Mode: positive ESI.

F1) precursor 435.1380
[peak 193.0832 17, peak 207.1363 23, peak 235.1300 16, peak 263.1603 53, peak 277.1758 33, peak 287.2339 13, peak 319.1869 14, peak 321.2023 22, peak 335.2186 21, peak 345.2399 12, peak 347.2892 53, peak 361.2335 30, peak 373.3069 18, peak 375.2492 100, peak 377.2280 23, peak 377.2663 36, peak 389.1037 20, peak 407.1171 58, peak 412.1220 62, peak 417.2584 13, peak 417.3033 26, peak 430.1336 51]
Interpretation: No annotation. Observed at 9.0 min.

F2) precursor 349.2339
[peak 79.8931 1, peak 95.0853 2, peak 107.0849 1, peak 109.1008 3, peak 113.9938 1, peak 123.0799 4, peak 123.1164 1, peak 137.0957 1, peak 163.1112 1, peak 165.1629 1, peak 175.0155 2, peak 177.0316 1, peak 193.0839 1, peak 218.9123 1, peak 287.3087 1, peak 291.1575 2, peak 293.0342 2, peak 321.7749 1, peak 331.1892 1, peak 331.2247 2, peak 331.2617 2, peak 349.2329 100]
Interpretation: By mass alone: 165.1629 C12H21+, 137.0957 C9H13O+, 123.1164 C9H15+, 123.0799 C8H11O+, 109.1008 C8H13+, 107.0849 C8H11+, 95.0853 C7H11+. Observed at 9.2 min.

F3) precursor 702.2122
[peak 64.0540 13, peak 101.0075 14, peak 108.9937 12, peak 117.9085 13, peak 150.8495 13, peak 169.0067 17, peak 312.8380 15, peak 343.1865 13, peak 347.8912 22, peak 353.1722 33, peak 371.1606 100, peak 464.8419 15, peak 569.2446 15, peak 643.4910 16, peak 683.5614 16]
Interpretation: Likely siloxane background ion. This scan alone may not settle the call. (p = 0.93). Observed at 11.3 min.

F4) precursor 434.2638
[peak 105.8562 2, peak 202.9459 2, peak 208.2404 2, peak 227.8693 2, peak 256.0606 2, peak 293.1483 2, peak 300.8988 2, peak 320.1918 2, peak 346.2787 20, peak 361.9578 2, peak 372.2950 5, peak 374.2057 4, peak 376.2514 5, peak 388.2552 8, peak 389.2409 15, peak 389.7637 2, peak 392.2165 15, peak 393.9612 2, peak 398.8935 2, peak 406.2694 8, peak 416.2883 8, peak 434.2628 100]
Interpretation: Neutral losses: C3H6 to 392.2165, CH3NO to 389.2409. Observed at 9.5 min.

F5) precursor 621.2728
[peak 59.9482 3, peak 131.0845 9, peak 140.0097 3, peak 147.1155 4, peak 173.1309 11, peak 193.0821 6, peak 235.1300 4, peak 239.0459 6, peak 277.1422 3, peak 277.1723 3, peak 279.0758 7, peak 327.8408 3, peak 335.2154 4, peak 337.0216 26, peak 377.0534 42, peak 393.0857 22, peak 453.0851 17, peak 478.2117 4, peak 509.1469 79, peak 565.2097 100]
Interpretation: Neutral losses: C4H8 to 565.2097. By mass alone: 131.0845 C10H11+. Observed at 9.7 min.

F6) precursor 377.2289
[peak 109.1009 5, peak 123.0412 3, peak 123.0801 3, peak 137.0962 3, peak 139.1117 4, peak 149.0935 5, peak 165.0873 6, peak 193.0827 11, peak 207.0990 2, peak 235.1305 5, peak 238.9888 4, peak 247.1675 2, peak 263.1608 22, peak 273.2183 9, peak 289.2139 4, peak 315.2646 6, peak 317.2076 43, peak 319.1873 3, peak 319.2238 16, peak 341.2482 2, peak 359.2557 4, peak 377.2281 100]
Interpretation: Fragment formulas: 319.2238 C18H32NaO3+, 317.2076 C18H30NaO3+, 273.2183 C17H30NaO+, 263.1608 C14H24NaO3+, 193.0827 C9H14NaO3+, 165.0873 C8H14NaO2+. Ion C20H34NaO5+, likely [M+Na]+ of C20H34O5; structure open. (p = 0.79). Observed at 9.3 min.

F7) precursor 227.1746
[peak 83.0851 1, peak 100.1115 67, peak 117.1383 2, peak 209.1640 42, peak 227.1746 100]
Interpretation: [M+H]+ of C12H22N2O2; best candidate, uncertain: 1,8-diazacyclotetradecane-2,7-dione, O=C1CCCCC(=O)NCCCCCCN1. (p = 0.65). Observed at 10.0 min.
Chance of each structure for C12H22N2O2 [M+H]+: 1,8-diazacyclotetradecane-2,7-dione, O=C1CCCCC(=O)NCCCCCCN1 (65%) | other (35%)

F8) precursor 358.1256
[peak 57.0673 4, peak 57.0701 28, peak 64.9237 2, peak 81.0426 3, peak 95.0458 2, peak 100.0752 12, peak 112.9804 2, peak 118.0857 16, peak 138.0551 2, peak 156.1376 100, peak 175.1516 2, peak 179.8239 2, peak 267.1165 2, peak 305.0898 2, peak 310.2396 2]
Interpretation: Tentative formulas, best first: C12H25NO9P+ 0.55; C17H21NNaO6+ 0.09. The first would be C12H24NO9P as [M+H]+. By mass alone: 156.1376 C9H18NO+, 118.0857 C5H12NO2+, 100.0752 C5H10NO+, 57.0701 C4H9+. Observed at 9.4 min.

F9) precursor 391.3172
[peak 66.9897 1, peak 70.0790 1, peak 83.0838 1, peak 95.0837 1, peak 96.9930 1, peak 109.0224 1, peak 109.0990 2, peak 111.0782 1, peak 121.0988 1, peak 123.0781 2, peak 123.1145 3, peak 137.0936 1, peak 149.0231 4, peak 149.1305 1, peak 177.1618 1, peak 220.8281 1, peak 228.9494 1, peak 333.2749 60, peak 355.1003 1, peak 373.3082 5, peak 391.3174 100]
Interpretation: Tentative composition C23H44NaO3+. (p = 0.64). Observed at 10.3 min.
Chance of each structure for C23H44O3 [M+Na]+: CC(C)CCCC(C)CCCC(C)CCCC(C)(O)C1=COC(C)(C)O1 (8%) | 1-[(4R)-2,2-dimethyl-1,3-dioxolan-4-yl]octadec-2-en-1-ol, CCCCCCCCCCCCCCCC=CC(O)C1COC(C)(C)O1 (6%) | other (86%)

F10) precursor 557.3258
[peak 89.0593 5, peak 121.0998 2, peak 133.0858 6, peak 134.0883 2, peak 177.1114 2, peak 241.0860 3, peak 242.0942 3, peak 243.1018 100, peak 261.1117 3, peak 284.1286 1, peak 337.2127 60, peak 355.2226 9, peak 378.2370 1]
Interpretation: Tentative formulas, best first: C31H50NaO5S+ 0.15. By mass alone: 133.0858 C6H13O3+, 89.0593 C4H9O2+. Observed at 11.2 min.

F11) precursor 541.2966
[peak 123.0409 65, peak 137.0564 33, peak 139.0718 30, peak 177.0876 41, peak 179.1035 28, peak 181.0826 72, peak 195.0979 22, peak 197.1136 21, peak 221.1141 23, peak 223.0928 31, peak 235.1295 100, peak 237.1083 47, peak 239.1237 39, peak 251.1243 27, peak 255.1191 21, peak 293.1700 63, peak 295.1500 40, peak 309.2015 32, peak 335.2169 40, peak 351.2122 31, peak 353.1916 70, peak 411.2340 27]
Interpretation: Ion C26H46NaO10+, likely [M+Na]+ of C26H46O10; structure open. (p = 0.76). Observed at 8.7 min.

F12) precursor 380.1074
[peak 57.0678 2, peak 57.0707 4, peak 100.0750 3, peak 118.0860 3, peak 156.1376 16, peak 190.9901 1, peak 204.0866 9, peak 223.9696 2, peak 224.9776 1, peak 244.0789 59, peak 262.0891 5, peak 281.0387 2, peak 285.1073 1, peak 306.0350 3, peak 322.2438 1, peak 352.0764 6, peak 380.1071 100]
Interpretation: By mass alone: 156.1376 C9H18NO+, 118.0860 C5H12NO2+. Observed at 9.4 min.

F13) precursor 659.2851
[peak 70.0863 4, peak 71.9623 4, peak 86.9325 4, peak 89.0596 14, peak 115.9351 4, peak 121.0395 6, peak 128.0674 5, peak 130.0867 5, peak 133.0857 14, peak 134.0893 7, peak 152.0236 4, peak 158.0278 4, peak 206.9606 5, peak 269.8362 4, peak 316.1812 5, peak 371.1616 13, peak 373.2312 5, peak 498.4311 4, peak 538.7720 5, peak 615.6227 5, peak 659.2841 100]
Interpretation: Tentative composition C33H50NaO8P2+. This ion alone may not settle the call. Observed at 10.5 min.

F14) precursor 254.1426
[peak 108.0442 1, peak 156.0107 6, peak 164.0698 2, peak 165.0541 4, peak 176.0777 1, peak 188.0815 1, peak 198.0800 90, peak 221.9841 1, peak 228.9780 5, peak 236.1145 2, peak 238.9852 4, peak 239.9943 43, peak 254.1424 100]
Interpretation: [M+H]+ of C11H19N5S, probably Irgarol, CSc1nc(NC2CC2)nc(NC(C)(C)C)n1. (p = 0.84). Observed at 8.6 min.
Chance of each structure for C11H19N5S [M+H]+: Irgarol, CSc1nc(NC2CC2)nc(NC(C)(C)C)n1 (84%) | other (16%)

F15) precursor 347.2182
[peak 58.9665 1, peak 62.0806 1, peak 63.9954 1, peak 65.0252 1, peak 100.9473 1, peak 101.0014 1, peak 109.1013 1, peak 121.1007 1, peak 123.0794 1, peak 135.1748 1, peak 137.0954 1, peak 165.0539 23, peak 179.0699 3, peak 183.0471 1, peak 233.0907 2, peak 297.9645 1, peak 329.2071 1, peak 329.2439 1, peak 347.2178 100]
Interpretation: Tentative composition C19H32NaO4+. (p = 0.61). Observed at 8.9 min.

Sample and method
Mass spectrometer: LTQ Orbitrap Elite
Study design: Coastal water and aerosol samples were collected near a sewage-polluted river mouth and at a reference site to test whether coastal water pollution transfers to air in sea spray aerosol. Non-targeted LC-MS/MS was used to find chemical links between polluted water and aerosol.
Material: sea spray aerosol on filter
Run type: standard
Study: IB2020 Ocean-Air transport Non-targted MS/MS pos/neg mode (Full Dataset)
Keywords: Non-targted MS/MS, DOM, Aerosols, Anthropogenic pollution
